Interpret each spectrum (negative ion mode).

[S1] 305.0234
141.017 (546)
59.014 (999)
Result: Likely salt cluster ion: C8H12O8Na3-. Estimated probability 0.97. RT 9.2 min. CE 77.

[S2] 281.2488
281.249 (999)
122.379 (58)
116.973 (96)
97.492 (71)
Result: The ion is C18H33O2-. This scan alone may not settle the call. RT 9.2 min. CE 77.

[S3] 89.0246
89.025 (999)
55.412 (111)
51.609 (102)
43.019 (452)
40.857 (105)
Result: The ion is C3H5O3-. This scan alone may not settle the call. Estimated probability 0.98. RT 9.2 min. CE 77.
Peak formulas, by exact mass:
  43.019 C2H3O- (CH2O2 lost)
  89.025 precursor

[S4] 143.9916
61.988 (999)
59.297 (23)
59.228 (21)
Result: Likely salt cluster ion: C2H3NO5Na-. This scan alone may not settle the call. Estimated probability 0.95. RT 9.2 min. CE 77.

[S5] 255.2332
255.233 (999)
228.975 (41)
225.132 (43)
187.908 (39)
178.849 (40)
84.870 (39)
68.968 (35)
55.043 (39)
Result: Best ion formula, uncertain: C16H31O2-. RT 9.2 min. CE 77.

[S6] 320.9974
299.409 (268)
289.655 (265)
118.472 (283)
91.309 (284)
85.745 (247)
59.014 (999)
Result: Likely salt cluster ion: C8H12O8Na2K-. This scan alone may not settle the call. Estimated probability 0.95. RT 9.2 min. CE 77.

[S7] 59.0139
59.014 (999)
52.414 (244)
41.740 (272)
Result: The ion is C2H3O2-. This scan alone may not settle the call. RT 9.3 min. CE 77.

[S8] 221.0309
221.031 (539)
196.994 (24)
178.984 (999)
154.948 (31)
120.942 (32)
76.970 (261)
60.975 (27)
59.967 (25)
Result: Reads as inorganic or metal-containing ion. Estimated probability 0.80. RT 9.3 min. CE 77.

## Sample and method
Organism: Escherichia coli
Mass spectrometer: Thermo Orbitrap Exploris 240
Preparation in this study: Cells quenched, chloroform/methanol/water extraction with freeze-thaw, methanol precipitation, HILIC (Z-HILIC) Vanquish UHPLC on Orbitrap Exploris 240, positive and negative ESI, data-dependent MS/MS.
Treatment: untreated growth control
Material: bacterial cell pellet
Time: 4 h
Strain: clinical isolate
Project: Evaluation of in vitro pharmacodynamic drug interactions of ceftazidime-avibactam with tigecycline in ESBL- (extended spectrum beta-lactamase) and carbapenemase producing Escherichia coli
